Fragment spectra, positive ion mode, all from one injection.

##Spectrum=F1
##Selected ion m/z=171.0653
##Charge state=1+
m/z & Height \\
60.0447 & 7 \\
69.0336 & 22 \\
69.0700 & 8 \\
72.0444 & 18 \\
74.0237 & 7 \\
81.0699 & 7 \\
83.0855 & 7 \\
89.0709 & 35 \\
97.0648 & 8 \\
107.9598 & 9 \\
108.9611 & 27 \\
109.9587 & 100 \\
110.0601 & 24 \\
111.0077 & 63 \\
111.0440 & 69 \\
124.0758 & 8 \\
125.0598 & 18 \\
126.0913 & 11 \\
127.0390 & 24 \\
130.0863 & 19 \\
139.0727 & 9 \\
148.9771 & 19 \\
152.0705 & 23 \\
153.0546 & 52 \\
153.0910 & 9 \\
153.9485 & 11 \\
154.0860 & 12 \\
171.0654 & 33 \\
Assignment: Precursor loses H2O to 153.0546, CH2O2 to 125.0598, C2H4O2 to 111.0440. C8H11O4+; most likely C8H10O4 as [M+H]+. No structure assigned. Retention 48 s.

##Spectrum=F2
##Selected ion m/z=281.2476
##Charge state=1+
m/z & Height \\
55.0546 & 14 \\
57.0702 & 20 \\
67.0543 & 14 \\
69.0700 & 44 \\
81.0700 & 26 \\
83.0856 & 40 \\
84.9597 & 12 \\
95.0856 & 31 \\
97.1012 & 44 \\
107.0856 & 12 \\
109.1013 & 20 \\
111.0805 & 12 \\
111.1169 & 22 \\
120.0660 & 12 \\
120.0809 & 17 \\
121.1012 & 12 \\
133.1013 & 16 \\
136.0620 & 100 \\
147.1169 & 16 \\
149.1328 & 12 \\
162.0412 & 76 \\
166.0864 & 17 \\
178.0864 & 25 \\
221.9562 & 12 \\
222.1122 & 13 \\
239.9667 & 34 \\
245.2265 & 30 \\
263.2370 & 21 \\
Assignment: Precursor loses H2O to 263.2370, 2 H2O to 245.2265. By mass alone: 97.1012 C7H13+, 95.0856 C7H11+, 83.0856 C6H11+, 81.0700 C6H9+, 69.0700 C5H9+. Retention 53 s.

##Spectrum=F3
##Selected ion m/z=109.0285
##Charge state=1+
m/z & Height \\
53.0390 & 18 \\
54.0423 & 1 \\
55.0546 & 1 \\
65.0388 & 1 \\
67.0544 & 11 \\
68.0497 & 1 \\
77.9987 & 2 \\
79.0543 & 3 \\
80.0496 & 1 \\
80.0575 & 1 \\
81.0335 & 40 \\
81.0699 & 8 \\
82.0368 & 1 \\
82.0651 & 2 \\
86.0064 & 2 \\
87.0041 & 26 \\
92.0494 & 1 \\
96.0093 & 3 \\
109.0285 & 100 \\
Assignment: Precursor loses CO to 81.0335. [M+H-H2O]+ of C6H6O3; a weak lead is 5-Hydroxymethyl-2-furancarboxaldehyde, O=Cc1ccc(CO)o1 or something close to it. Retention 53 s.
Chance of each structure: 5-Hydroxymethyl-2-furancarboxaldehyde, O=Cc1ccc(CO)o1 as [M+H-H2O]+ (0.27); 1,4-benzoquinone, O=C1C=CC(=O)C=C1 as [M+H]+ (0.04); none of these (0.69)

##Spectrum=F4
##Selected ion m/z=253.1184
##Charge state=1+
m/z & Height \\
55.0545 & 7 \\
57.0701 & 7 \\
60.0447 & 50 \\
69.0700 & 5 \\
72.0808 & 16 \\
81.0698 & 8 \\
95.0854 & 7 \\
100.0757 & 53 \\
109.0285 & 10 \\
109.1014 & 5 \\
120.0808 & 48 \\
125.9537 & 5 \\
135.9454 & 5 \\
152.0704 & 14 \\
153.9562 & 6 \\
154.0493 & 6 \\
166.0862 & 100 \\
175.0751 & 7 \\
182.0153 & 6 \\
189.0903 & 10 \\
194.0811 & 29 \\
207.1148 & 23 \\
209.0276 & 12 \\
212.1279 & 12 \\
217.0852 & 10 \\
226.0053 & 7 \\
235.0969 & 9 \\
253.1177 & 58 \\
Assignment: Likely Ser-phe, NC(CO)C(=O)NC(Cc1ccccc1)C(=O)O or a close isomer (C12H16N2O4, [M+H]+). Retention 47 s.
Chance of each structure for C12H16N2O4 [M+H]+: Ser-phe, NC(CO)C(=O)NC(Cc1ccccc1)C(=O)O (0.76); none of these (0.24)

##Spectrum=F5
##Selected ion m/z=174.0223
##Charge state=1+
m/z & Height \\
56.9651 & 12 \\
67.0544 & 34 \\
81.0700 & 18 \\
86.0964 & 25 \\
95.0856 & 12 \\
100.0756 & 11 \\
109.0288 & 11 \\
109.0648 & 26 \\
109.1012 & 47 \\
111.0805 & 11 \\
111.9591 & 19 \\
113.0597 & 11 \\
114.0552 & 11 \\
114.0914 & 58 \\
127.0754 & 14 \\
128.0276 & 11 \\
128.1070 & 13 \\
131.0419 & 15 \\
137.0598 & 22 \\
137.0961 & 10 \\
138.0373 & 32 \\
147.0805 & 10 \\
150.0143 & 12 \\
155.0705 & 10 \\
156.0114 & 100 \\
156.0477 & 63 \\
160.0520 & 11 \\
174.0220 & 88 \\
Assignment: Precursor loses H2O to 156.0114. Tentative composition C6H8NO3S+. A better scan would help confirm this. Some main peaks are unassigned, so the spectrum may be mixed. Retention 50 s.

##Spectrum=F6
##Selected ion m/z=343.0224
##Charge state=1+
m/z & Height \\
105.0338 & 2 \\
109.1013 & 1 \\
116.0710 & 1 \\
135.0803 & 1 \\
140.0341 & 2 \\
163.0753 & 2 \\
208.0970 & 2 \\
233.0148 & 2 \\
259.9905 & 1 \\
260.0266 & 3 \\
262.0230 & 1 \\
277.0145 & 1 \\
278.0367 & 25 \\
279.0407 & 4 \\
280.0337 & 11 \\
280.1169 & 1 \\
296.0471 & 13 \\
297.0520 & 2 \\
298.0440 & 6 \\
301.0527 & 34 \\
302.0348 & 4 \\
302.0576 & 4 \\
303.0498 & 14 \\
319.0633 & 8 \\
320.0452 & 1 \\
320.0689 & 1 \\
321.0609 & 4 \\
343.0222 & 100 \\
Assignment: Tentative composition C12H14Cl2N2NaO4+. Another ion of the same compound would help confirm this. Retention 53 s.

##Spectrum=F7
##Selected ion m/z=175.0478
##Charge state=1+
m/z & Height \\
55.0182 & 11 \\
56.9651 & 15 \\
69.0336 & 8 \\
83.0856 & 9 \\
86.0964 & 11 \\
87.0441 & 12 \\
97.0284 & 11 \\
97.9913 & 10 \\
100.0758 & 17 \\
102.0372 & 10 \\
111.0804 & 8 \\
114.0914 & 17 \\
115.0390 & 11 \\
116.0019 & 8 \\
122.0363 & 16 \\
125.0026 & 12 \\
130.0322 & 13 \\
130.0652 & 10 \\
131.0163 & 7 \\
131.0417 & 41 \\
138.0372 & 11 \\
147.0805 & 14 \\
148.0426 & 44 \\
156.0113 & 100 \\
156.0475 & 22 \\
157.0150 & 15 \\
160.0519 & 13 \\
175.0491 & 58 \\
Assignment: By mass alone: 115.0390 C5H7O3+, 97.0284 C5H5O2+, 69.0336 C4H5O+, 55.0182 C3H3O+. Retention 48 s.

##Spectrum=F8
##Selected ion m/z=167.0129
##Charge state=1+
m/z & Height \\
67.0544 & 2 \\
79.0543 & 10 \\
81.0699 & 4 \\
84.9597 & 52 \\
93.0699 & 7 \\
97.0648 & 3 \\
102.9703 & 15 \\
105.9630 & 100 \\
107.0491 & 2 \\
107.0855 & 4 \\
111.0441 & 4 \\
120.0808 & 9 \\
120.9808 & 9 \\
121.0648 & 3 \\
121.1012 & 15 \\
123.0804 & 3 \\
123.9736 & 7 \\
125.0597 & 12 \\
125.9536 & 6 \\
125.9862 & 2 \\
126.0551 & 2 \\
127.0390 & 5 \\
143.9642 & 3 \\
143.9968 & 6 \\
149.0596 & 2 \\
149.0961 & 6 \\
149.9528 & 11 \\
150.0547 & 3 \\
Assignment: Reads as inorganic or metal-containing ion. A better scan would help confirm this. Retention 48 s.

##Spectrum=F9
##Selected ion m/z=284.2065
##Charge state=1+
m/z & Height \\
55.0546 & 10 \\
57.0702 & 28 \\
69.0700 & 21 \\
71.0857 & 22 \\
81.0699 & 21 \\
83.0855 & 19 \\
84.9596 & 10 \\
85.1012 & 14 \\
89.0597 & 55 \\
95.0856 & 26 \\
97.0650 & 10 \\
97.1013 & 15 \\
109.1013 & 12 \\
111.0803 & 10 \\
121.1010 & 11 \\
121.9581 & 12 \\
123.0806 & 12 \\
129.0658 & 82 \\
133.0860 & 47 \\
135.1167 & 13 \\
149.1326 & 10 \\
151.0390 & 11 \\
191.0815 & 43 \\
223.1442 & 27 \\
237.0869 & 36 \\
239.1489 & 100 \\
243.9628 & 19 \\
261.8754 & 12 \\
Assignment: Precursor loses C2H7N to 239.1489. C12H30NO6+; most likely C12H26O6 as [M+NH4]+. No structure assigned. Class: Organooxygen compounds. A better scan would help confirm this. Retention 49 s.
Chance of each structure for C12H26O6 [M+NH4]+: 3,6,9,12,15-Pentaoxaheptadecan-1-ol, CCOCCOCCOCCOCCOCCO (0.49); none of these (0.51)

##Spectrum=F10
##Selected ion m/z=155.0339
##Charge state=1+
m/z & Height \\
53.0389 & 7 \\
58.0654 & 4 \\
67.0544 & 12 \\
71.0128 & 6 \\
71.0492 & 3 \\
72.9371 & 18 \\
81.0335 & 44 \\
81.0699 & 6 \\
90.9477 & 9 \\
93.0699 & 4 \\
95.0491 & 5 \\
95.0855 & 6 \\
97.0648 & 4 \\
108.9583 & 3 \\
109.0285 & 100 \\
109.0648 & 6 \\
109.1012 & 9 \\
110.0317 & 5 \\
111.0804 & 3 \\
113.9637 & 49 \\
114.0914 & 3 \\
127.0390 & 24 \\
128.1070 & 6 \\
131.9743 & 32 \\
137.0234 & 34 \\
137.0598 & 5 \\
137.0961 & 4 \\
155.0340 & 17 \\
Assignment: Precursor loses H2O to 137.0234, CO to 127.0390, CH2O2 to 109.0285, C2H2O3 to 81.0335. C7H7O4+; most likely C7H6O4 as [M+H]+. No structure assigned. Retention 55 s.

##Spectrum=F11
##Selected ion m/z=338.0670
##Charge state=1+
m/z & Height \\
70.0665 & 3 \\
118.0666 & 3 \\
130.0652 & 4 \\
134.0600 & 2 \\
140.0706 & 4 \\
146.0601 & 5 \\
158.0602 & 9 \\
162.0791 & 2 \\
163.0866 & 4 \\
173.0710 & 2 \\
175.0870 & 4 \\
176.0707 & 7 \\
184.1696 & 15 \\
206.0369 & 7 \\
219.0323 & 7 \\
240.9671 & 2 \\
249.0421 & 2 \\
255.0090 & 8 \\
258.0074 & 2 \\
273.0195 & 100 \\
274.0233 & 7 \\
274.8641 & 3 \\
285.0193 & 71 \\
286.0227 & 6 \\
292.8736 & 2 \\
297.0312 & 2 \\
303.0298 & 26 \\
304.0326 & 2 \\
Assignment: Precursor loses H2O + NH3 to 303.0298. C12H18Cl2N3O4+; most likely C12H14Cl2N2O4 as [M+NH4]+. No structure assigned. Class: Benzene and substituted derivatives. Retention 56 s.
Chance of each structure for C12H14Cl2N2O4 [M+NH4]+: NC(=O)c1ccc(C(O)C(CO)NC(=O)C(Cl)Cl)cc1 (0.18); O=CNc1ccc(C(O)C(CO)NC(=O)C(Cl)Cl)cc1 (in silico) (0.12); none of these (0.70)

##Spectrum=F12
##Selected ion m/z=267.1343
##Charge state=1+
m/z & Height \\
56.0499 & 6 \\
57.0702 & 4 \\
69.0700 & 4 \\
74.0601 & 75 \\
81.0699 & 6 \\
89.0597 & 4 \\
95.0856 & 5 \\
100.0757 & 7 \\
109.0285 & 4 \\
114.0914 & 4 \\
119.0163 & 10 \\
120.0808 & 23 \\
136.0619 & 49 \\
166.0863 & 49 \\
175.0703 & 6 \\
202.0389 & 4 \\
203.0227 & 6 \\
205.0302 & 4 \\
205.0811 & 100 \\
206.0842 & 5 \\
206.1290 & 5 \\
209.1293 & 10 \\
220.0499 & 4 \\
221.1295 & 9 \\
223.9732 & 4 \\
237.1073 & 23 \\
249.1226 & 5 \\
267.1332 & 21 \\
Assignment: Ion formula C13H19N2O4+; adduct and structure open. Retention 50 s.

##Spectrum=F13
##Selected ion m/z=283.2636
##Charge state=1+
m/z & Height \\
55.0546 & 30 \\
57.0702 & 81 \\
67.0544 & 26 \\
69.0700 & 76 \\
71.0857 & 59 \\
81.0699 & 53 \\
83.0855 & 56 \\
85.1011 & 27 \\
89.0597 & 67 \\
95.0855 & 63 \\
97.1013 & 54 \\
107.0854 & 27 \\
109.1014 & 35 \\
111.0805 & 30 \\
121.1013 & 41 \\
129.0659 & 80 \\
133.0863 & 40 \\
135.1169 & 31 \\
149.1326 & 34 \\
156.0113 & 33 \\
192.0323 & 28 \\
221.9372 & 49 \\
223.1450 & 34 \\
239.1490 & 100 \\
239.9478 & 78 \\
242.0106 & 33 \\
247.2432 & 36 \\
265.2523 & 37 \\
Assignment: Precursor loses H2O to 265.2523, 2 H2O to 247.2432. Ion formula C18H35O2+; adduct and structure open. Retention 46 s.

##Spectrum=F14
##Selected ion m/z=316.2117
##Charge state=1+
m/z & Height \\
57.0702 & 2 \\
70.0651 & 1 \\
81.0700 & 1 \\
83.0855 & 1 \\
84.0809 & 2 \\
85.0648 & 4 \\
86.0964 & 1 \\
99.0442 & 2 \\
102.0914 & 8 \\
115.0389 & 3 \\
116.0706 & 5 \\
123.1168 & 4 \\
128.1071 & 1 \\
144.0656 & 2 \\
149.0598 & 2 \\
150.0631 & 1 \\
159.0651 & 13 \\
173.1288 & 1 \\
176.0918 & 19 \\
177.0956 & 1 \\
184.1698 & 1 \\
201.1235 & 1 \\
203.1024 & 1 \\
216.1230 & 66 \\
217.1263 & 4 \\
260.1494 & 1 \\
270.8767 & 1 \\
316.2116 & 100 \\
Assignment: [M+H]+ of C16H29NO5; best candidate, uncertain: COC(=O)CCC(=O)OCCN1C(C)(C)CC(O)CC1(C)C. Retention 49 s.
Chance of each structure for C16H29NO5 [M+H]+: COC(=O)CCC(=O)OCCN1C(C)(C)CC(O)CC1(C)C (0.65); C=C(CC(=O)OC)OOCCN1C(C)(C)CC(O)CC1(C)C (0.06); COC(=O)CCC(=O)OCCN1C(C)(C)CCC(O)C1(C)C (0.03); none of these (0.26)

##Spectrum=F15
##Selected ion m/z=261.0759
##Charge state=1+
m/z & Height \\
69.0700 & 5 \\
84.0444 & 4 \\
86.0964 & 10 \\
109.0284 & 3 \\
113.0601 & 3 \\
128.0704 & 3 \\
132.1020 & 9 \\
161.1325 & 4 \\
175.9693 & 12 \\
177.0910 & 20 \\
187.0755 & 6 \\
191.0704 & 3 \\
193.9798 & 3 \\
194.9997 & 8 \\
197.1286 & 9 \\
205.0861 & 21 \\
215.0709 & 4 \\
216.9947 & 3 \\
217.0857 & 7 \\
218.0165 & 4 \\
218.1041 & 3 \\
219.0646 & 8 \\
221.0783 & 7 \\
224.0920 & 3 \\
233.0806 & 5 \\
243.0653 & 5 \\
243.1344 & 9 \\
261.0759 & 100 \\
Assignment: Precursor loses CO to 233.0806, C2H2O to 219.0646, CO2 to 217.0857, C2H2O3 to 187.0755. By mass alone: 132.1020 C6H14NO2+, 113.0601 C6H9O2+, 109.0284 C6H5O2+, 86.0964 C5H12N+, 84.0444 C4H6NO+. Often a marker: 86.0964 (leucine or isoleucine immonium), 84.0444 (glutamate or glutamine fragment); isomers are possible. Retention 46 s.

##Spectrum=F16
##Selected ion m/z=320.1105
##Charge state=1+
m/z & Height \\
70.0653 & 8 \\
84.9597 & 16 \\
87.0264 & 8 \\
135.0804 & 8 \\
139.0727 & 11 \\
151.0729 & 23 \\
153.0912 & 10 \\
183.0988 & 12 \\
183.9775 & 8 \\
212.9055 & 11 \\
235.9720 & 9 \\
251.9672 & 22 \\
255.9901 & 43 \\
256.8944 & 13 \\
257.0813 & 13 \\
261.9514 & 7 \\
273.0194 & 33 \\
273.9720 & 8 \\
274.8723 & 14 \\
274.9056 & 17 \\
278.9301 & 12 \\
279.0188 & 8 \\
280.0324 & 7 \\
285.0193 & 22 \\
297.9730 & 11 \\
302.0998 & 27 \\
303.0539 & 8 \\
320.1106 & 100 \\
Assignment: Precursor loses H2O to 302.0998. Tentative composition C14H19NNaO6+. A better scan would help confirm this. Some main peaks are unassigned, so the spectrum may be mixed. Retention 56 s.

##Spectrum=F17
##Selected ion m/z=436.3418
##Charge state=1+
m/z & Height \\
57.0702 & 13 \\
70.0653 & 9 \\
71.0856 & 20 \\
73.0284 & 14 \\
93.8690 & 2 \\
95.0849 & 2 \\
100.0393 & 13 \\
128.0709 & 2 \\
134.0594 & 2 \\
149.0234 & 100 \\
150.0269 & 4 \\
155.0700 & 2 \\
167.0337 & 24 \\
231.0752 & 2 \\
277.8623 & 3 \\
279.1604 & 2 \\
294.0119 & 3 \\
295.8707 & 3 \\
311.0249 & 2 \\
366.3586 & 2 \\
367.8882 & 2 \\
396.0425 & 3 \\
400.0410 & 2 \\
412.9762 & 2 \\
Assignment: C26H46NO4+; most likely C26H42O4 as [M+NH4]+. No structure assigned. Class: Benzene and substituted derivatives. Retention 54 s.
Chance of each structure for C26H42O4 [M+NH4]+: Dinonyl phthalate, CCCCCCCCCOC(=O)c1ccccc1C(=O)OCCCCCCCCC (0.11); Octyl decyl phthalate, CCCCCCCCCCOC(=O)c1ccccc1C(=O)OCCCCCCCC (0.05); 1-O-heptyl 2-O-undecyl benzene-1,2-dicarboxylate, CCCCCCCCCCCOC(=O)c1ccccc1C(=O)OCCCCCCC (0.04); bis(2-ethylheptyl) benzene-1,2-dicarboxylate, CCCCCC(CC)COC(=O)c1ccccc1C(=O)OCC(CC)CCCCC (0.03); none of these (0.77)

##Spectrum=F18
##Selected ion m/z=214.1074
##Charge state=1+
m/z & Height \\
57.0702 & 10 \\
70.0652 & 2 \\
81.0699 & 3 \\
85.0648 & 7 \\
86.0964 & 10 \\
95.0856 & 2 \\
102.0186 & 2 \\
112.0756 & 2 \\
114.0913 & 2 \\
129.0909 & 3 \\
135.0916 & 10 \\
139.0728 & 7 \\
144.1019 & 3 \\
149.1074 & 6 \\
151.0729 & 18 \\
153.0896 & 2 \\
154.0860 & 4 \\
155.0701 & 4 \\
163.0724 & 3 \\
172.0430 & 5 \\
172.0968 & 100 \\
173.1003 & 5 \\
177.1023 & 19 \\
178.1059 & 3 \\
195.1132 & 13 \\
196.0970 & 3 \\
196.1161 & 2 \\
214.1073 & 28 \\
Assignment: Precursor loses C2H2O to 172.0968. C10H16NO4+; most likely C10H15NO4 as [M+H]+. No structure assigned. Retention 49 s.

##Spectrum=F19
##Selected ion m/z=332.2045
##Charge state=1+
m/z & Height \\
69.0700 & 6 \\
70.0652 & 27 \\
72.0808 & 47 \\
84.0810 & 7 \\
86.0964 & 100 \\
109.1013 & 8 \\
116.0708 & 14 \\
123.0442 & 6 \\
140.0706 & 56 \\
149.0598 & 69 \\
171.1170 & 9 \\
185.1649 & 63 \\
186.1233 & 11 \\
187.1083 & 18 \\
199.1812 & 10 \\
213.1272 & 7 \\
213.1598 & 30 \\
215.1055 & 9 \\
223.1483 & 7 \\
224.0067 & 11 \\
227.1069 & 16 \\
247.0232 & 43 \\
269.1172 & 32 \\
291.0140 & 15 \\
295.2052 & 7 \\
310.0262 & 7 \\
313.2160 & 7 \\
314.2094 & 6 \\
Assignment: By mass alone: 171.1170 C13H15+, 116.0708 C5H10NO2+, 86.0964 C5H12N+, 72.0808 C4H10N+, 70.0652 C4H8N+. Often a marker: 86.0964 (leucine or isoleucine immonium), 70.0652 (proline immonium); isomers are possible. Retention 46 s.

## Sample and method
Sample origin: Alternaria
Instrument: Q Exactive
Study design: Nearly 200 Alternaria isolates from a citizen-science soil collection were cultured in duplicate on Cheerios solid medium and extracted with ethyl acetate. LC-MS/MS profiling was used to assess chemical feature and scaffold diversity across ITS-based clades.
Time: 3 weeks
Material: fungal culture extract
Extract: ethyl acetate
Method: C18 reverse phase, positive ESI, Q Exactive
Project: Chemical and Genetic Fungal Diversity
Tags: LCMS, ALTERNARIA
